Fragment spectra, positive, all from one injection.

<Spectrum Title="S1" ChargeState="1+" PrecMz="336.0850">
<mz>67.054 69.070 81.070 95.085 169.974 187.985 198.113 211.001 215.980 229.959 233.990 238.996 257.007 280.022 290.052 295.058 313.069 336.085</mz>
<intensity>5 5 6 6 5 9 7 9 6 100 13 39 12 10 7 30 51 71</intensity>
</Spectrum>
Low-mass fragments fit 95.085 C7H11+, 81.070 C6H9+. No formula scored well. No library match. Retention time: 10.0 min.

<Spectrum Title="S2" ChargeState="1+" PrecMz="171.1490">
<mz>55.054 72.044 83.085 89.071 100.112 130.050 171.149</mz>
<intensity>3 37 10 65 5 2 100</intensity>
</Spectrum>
Fragment formulas: 89.071 C3H9N2O+, 83.085 C6H11+, 72.044 C3H6NO+. C9H19N2O+; most likely C9H18N2O as [M+H]+. No structure assigned. (p = 0.89). Retention time: 10.0 min.
Chance of each structure for C9H18N2O [M+H]+: 3-Cyclohexyl-1,1-dimethylurea, CN(C)C(=O)NC1CCCCC1 28%; other 72%

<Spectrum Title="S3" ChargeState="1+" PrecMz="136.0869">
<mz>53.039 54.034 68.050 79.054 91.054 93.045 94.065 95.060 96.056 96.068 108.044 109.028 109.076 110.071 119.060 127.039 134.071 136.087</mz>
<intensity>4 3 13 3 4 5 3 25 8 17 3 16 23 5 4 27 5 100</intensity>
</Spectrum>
Losses from the precursor: NH3 to 119.060, HCN to 109.076. Ion formula C7H10N3+; adduct and structure open. (p = 1.00). Retention time: 10.1 min.

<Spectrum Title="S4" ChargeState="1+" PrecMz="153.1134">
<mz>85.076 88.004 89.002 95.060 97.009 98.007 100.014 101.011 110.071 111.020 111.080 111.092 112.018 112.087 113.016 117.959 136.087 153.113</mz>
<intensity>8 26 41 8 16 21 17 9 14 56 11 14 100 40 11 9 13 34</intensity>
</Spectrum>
Losses from the precursor: NH3 to 136.087. Ion formula C7H13N4+; adduct and structure open. Much of the strong signal is not assigned to this ion. Retention time: 10.1 min.

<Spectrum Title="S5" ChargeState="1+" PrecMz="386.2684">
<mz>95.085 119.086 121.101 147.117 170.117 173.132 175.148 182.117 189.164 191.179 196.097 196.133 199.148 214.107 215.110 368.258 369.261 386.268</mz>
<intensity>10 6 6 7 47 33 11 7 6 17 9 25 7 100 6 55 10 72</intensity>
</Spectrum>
Losses from the precursor: H2O to 368.258. Fragment formulas: 368.258 C24H34NO2+, 170.117 C9H16NO2+. C24H36NO3+; most likely C24H35NO3 as [M+H]+. No structure assigned. (p = 0.92). Retention time: 10.1 min.

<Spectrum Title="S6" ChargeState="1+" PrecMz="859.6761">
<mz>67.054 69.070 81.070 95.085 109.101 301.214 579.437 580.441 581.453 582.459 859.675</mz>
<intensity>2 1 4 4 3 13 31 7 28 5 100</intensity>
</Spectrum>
Ion formula probably C54H92NaO6+. (p = 0.61). Retention time: 10.1 min.

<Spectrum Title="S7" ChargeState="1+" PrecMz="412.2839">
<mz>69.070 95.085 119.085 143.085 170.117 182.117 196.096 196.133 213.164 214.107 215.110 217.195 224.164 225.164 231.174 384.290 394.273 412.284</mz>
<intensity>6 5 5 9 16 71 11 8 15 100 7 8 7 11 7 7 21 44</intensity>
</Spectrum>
Losses from the precursor: H2O to 394.273. Ion formula C26H38NO3+; adduct and structure open. (p = 0.99). Retention time: 10.1 min.

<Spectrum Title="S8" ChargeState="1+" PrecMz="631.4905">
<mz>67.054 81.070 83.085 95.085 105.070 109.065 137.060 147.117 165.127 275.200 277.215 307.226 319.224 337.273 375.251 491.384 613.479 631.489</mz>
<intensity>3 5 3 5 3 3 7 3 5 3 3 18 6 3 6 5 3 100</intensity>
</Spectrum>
Losses from the precursor: H2O to 613.479. Ion formula probably C37H68NaO6+. Retention time: 10.2 min.

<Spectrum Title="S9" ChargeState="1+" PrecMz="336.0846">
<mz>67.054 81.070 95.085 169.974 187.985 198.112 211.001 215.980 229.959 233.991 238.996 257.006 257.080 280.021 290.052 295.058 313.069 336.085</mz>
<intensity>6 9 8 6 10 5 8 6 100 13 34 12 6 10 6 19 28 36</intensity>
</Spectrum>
Losses from the precursor: C4H8 to 280.021. Low-mass fragments fit 95.085 C7H11+, 81.070 C6H9+, 67.054 C5H7+. No formula scored well. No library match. Retention time: 10.2 min.

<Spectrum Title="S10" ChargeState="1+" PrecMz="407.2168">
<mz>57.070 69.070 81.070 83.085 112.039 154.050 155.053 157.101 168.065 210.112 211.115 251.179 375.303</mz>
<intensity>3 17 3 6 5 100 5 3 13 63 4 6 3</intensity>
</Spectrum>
Low-mass fragments fit 168.065 C8H10NO3+, 154.050 C7H8NO3+, 69.070 C5H9+. Candidate ion formulas, none certain: C21H31N2O6+ (84% of fragment height). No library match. Retention time: 10.2 min.

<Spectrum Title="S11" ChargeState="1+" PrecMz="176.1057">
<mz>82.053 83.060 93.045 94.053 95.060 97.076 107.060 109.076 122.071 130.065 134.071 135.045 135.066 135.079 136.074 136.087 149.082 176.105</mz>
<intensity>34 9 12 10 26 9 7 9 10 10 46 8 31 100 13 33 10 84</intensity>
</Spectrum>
Low-mass fragments fit 136.087 C7H10N3+, 135.066 C6H7N4+, 134.071 C7H8N3+. No formula scored well. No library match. Retention time: 10.2 min.

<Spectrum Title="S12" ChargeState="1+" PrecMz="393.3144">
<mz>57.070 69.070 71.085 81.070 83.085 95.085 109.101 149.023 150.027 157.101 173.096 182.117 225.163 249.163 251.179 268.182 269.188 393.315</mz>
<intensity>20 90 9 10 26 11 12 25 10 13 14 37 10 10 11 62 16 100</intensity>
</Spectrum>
Fragments: 83.085 C6H11+, 69.070 C5H9+, 57.070 C4H9+. Tentatively Ergosta-4,6,8(14),22-tetraen-3-one, CC(C)C(C)C=CC(C)C1CCC2=C3C=CC4=CC(=O)CCC4(C)C3CCC21C (C28H40O, [M+H]+). (p = 0.63). Retention time: 10.3 min.
Chance of each structure for C28H40O [M+H]+: Ergosta-4,6,8(14),22-tetraen-3-one, CC(C)C(C)C=CC(C)C1CCC2=C3C=CC4=CC(=O)CCC4(C)C3CCC21C 63%; other 37%

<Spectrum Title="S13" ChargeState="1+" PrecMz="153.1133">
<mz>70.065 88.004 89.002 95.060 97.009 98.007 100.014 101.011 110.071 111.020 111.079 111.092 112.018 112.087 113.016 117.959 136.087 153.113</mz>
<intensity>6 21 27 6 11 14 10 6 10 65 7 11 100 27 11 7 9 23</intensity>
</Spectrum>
Ion formula C7H13N4+; adduct and structure open. This scan alone may not settle the call. Much of the strong signal is not assigned to this ion. Retention time: 10.3 min.

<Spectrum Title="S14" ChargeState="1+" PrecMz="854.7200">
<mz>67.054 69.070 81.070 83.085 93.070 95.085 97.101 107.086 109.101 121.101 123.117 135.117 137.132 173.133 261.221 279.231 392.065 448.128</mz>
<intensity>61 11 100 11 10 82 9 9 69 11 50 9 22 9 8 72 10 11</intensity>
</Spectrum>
C54H96NO6+; most likely C54H92O6 as [M+NH4]+. No structure assigned. This scan alone may not settle the call. (p = 0.89). Retention time: 10.3 min.

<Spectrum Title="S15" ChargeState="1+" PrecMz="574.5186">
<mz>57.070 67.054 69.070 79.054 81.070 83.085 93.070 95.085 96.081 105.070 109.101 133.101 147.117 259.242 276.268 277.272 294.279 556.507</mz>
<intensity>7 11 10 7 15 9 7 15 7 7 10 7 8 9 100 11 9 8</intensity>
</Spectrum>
Likely the lipid Cer 37:4;O2 (C37H67NO3, [M+H]+). (p = 0.78). Retention time: 10.3 min.

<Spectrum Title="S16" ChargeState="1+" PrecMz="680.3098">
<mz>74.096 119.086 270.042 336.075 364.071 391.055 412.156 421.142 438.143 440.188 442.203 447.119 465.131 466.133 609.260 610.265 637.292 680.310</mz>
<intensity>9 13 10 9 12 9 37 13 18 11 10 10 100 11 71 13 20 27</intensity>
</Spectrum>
Low-mass fragments fit 119.086 C9H11+, 74.096 C4H12N+. No formula scored well. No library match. Retention time: 10.3 min.

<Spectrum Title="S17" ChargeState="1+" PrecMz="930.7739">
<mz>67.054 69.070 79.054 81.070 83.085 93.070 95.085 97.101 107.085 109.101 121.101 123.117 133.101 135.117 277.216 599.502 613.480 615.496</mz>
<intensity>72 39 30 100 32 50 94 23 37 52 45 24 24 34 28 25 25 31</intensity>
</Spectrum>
C57H104NO8+; most likely C57H100O8 as [M+NH4]+. No structure assigned. (p = 0.87). Retention time: 10.3 min.

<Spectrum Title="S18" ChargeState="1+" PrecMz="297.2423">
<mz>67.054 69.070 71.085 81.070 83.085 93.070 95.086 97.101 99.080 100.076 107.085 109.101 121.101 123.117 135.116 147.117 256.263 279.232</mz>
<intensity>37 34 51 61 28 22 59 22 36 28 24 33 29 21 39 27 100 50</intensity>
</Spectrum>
Losses from the precursor: H2O to 279.232. Peaks explained: 279.232 C18H31O2+, 95.086 C7H11+, 81.070 C6H9+, 71.085 C5H11+. Ion formula C18H33O3+; adduct and structure open. (p = 1.00). Retention time: 10.3 min.

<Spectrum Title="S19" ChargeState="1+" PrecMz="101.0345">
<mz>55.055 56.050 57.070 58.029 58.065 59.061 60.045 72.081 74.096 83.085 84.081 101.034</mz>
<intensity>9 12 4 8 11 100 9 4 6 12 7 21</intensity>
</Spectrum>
C3H5N2O2+; most likely C3H4N2O2 as [M+H]+. No structure assigned. Retention time: 10.4 min.

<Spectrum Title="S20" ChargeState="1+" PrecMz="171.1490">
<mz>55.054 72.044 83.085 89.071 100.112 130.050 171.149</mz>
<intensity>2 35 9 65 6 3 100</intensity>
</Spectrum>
C9H19N2O+; most likely C9H18N2O as [M+H]+. No structure assigned. (p = 0.89). Retention time: 10.4 min.
Chance of each structure for C9H18N2O [M+H]+: 3-Cyclohexyl-1,1-dimethylurea, CN(C)C(=O)NC1CCCCC1 28%; other 72%

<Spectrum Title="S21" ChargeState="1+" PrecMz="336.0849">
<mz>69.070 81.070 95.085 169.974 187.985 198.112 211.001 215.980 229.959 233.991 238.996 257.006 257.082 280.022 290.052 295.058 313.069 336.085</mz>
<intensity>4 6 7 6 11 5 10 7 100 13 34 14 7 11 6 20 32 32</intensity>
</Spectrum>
Losses from the precursor: C4H8 to 280.022. Low-mass fragments fit 95.085 C7H11+, 81.070 C6H9+. No formula scored well. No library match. Retention time: 10.4 min.

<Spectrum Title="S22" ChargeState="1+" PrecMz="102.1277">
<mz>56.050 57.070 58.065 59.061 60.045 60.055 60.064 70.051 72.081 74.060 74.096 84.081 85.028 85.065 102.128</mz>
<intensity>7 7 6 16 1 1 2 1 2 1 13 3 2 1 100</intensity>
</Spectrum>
Losses from the precursor: C2H4 to 74.096, C2H7N to 57.070. Fragments: 74.096 C4H12N+, 72.081 C4H10N+, 58.065 C3H8N+, 57.070 C4H9+. Ion formula C6H16N+; adduct and structure open. Retention time: 10.4 min.

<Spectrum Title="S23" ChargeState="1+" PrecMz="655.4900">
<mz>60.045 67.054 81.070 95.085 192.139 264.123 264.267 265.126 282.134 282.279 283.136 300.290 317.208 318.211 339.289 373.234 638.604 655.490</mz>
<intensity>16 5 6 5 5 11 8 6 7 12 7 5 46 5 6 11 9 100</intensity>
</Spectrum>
Ion formula C39H68NaO6+; adduct and structure open. Another ion of the same compound would help confirm this. Retention time: 10.4 min.

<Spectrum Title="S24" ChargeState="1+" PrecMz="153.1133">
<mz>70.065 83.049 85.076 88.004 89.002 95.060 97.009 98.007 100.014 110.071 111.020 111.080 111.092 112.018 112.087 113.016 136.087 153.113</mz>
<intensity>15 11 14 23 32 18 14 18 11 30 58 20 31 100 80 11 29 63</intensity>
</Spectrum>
Losses from the precursor: NH3 to 136.087. Peaks explained: 136.087 C7H10N3+, 112.087 C5H10N3+, 111.092 C6H11N2+, 110.071 C5H8N3+, 95.060 C5H7N2+, 70.065 C4H8N+. Ion formula C7H13N4+; adduct and structure open. Retention time: 10.4 min.

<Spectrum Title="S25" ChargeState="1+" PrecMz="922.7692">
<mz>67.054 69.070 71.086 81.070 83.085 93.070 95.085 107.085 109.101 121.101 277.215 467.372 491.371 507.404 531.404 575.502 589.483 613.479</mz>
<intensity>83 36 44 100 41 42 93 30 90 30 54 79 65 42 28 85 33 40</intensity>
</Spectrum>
Ion formula probably C55H104NO9+. Retention time: 10.5 min.

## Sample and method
Organism: Alternaria
MS platform: Q Exactive
Study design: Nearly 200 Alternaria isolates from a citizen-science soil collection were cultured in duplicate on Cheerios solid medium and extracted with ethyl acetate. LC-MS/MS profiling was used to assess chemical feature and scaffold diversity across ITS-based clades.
Time: 3 weeks
Material: fungal culture extract
Extract: ethyl acetate
Method: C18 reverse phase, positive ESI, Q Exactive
Title: Chemical and Genetic Fungal Diversity
Tags: LCMS, ALTERNARIA
Accession: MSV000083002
